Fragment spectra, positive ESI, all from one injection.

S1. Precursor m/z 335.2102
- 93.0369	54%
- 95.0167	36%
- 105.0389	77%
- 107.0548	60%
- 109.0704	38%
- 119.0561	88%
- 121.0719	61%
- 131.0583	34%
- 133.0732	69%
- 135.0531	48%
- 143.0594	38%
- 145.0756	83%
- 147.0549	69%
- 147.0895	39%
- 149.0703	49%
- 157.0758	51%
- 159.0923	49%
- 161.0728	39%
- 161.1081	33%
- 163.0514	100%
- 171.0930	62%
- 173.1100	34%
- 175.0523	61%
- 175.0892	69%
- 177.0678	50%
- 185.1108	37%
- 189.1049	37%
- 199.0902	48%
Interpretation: Small ions: 157.0758 C10H9N2+, 145.0756 C9H9N2+. Retention 3.7 min.

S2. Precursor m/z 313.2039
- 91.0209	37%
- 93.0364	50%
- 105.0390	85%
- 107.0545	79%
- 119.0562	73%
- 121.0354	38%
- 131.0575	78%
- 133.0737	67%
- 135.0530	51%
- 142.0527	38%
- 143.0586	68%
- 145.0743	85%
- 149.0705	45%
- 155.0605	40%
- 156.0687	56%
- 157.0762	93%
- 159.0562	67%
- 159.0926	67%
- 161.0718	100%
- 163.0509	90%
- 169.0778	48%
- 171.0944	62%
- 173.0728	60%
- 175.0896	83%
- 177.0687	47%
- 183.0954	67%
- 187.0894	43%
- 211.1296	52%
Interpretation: Small ions: 157.0762 C10H9N2+. Retention 3.4 min.

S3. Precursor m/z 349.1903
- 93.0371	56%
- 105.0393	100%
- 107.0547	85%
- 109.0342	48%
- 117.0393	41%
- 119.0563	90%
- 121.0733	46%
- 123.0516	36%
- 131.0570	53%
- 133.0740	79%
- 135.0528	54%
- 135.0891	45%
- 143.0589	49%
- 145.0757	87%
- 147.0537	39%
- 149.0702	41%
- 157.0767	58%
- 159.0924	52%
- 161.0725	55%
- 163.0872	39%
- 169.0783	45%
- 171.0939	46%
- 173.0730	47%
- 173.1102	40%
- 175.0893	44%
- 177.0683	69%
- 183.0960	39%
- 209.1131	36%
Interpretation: Small ions: 145.0757 C9H9N2+. Retention 3.7 min.

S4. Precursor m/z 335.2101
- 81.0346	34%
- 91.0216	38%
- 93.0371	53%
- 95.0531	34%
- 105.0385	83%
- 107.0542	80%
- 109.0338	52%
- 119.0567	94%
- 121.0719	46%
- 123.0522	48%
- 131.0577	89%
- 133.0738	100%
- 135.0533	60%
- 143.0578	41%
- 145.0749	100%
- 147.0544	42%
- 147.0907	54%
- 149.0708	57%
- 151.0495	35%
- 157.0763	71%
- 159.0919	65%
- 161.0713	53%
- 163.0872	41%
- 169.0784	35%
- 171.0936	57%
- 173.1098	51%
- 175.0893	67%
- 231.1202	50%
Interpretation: Small ions: 157.0763 C10H9N2+. Retention 4.1 min.

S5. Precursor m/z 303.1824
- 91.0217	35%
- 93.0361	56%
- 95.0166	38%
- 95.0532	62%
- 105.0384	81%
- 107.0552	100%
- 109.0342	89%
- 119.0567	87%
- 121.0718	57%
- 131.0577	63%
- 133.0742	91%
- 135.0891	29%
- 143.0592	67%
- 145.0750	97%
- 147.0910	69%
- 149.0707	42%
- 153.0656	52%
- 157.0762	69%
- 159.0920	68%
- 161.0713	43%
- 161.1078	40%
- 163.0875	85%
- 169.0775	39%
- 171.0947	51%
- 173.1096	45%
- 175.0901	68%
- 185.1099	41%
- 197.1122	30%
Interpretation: Small ions: 161.1078 C10H13N2+, 157.0762 C10H9N2+, 153.0656 C7H9N2O2+. Retention 3.5 min.

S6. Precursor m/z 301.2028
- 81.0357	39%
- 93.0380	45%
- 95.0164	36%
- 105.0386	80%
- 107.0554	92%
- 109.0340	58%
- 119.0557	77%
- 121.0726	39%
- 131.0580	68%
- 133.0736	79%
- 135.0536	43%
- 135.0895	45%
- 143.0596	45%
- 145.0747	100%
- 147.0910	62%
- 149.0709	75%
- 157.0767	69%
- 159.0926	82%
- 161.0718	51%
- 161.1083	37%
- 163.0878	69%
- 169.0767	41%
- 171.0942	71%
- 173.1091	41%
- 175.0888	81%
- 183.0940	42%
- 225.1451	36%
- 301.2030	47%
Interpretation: Unknown. Retention 4.2 min.

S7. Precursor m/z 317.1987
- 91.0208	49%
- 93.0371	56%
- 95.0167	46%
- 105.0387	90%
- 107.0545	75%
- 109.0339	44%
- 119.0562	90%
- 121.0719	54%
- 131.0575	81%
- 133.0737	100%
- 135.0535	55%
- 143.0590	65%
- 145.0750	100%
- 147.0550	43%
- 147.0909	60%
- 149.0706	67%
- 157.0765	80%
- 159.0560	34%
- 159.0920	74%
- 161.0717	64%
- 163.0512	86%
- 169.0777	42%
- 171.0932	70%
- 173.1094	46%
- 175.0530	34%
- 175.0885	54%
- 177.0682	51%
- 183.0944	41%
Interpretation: Small ions: 157.0765 C10H9N2+. Retention 3.9 min.

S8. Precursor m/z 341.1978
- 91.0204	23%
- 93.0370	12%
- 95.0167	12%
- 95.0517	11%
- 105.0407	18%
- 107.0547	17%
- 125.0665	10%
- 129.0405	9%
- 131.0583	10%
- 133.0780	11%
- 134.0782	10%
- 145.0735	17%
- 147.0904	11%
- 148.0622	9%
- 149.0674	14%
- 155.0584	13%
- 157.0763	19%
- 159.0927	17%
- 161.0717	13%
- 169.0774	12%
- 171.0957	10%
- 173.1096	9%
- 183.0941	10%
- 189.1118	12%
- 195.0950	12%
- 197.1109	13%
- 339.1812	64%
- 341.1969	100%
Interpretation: Small ions: 157.0763 C10H9N2+. Retention 3.6 min.

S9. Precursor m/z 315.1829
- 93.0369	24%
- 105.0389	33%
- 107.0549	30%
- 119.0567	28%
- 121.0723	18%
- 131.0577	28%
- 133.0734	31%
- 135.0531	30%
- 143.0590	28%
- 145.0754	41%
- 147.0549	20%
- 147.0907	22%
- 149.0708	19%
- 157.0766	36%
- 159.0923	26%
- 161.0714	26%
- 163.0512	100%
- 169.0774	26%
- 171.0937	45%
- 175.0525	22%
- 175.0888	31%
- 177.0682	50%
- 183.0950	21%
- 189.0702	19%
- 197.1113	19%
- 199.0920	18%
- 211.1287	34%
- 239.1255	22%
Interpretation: Small ions: 157.0766 C10H9N2+. Retention 3.7 min.

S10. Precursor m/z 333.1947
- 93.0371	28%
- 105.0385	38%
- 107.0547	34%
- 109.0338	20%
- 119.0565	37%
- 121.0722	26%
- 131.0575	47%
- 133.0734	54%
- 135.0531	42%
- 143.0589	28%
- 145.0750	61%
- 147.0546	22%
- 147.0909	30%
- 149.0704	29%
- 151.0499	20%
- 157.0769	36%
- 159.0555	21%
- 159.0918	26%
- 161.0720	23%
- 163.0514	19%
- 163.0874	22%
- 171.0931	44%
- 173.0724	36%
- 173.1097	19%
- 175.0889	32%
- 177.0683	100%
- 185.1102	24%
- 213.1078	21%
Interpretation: Unassigned. Retention 3.9 min.

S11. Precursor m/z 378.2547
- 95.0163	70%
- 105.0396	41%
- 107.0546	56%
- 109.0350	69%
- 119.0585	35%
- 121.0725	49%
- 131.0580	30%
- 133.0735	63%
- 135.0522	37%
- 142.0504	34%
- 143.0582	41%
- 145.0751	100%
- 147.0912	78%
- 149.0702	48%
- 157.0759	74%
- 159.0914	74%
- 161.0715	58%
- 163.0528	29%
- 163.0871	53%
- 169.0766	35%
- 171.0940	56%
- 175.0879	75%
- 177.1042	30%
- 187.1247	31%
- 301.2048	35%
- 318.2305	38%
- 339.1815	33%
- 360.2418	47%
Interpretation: Small ions: 169.0766 C11H9N2+, 157.0759 C10H9N2+, 142.0504 C6H8NO3+. Retention 3.9 min.

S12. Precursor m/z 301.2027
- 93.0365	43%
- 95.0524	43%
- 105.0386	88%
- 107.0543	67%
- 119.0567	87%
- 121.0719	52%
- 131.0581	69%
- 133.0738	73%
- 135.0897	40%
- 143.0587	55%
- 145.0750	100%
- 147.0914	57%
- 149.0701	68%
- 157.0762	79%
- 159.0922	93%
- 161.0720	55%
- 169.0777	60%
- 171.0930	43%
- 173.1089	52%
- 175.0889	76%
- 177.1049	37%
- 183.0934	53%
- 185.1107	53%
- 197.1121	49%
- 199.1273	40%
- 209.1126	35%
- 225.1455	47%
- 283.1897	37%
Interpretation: Small ions: 157.0762 C10H9N2+. Retention 3.5 min.

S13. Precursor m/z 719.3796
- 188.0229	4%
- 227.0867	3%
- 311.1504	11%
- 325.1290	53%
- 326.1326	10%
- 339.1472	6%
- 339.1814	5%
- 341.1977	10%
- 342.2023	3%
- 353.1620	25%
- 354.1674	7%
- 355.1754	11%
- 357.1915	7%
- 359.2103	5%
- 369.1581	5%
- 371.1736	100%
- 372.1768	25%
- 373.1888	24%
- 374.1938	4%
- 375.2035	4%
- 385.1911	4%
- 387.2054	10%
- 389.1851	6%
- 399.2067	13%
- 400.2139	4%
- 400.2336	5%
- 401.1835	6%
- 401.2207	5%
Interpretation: Tentative formulas, best first: C34H59N2O12S+, score 0.20. Retention 3.9 min.

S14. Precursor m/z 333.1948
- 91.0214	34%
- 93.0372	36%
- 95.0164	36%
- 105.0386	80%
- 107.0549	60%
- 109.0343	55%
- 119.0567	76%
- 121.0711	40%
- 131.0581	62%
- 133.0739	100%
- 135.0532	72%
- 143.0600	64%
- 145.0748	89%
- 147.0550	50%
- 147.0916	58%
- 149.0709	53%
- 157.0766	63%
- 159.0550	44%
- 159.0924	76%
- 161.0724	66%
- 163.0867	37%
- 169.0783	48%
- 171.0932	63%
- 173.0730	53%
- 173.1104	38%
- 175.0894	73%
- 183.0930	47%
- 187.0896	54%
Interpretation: Small ions: 157.0766 C10H9N2+, 143.0600 C9H7N2+. Retention 3.4 min.

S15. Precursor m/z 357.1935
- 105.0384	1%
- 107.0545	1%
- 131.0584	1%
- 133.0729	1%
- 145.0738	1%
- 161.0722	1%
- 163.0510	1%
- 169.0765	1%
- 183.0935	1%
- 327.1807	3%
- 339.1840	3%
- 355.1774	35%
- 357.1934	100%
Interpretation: Tentative formulas, best first: C17H30N2O4P+, score 0.21; C19H25N4O3+, score 0.10. Retention 3.3 min.

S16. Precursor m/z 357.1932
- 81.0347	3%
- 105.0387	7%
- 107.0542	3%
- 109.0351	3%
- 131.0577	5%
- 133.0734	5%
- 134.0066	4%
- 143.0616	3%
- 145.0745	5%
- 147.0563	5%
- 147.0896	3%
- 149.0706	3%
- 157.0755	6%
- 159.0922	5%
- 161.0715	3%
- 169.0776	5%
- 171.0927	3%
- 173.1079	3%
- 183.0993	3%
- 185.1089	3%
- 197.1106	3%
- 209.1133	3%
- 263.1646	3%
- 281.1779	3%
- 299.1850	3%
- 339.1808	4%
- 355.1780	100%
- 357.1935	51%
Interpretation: Small ions: 157.0755 C10H9N2+. Tentative formulas, best first: C17H30N2O4P+, score 0.12. Retention 4.1 min.

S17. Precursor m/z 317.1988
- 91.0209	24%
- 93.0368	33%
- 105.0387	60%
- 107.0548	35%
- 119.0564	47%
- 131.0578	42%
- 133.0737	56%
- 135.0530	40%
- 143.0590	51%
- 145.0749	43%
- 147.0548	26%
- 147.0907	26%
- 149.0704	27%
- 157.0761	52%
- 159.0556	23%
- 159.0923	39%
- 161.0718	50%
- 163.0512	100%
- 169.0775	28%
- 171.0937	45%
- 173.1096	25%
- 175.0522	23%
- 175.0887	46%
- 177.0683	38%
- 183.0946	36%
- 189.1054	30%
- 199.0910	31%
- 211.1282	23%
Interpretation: Small ions: 157.0761 C10H9N2+. Retention 3.3 min.

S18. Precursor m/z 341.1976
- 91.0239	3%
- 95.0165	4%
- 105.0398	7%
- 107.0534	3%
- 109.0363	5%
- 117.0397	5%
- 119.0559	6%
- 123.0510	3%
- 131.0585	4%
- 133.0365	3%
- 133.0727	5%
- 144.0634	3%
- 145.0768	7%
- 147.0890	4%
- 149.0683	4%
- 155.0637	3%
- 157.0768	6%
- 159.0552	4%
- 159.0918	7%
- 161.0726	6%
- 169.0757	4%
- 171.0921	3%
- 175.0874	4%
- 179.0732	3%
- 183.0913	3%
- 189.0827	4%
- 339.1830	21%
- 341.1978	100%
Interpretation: Small ions: 171.0921 C11H11N2+. Retention 4.0 min.

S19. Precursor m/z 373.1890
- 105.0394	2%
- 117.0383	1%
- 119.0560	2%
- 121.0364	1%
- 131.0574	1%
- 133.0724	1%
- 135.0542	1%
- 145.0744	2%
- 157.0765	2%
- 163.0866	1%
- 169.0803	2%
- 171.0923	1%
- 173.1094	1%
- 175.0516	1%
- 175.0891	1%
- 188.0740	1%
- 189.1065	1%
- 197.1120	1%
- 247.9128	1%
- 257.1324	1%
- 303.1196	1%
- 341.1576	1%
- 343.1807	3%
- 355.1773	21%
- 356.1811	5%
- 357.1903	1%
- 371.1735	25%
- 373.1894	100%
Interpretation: Losses from the precursor: H2O to 355.1773. Small ions: 171.0923 C11H11N2+, 157.0765 C10H9N2+. Tentative formulas, best first: C22H26N2NaO2+, score 0.09. Retention 3.2 min.

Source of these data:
Species: Sarcophyton glaucum
Instrument: maXis
Study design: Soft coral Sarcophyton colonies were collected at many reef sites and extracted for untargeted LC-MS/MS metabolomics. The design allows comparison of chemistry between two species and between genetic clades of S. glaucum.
This injection: genotype: clade D; extract: dichloromethane-methanol (1:1); method: C18 reverse phase, ESI positive, maXis; latitude and longitude as deposited: 7.27 N, 134.53 E; material: soft coral tissue, dried
Data set: Sarcophyton coral samples from Palau
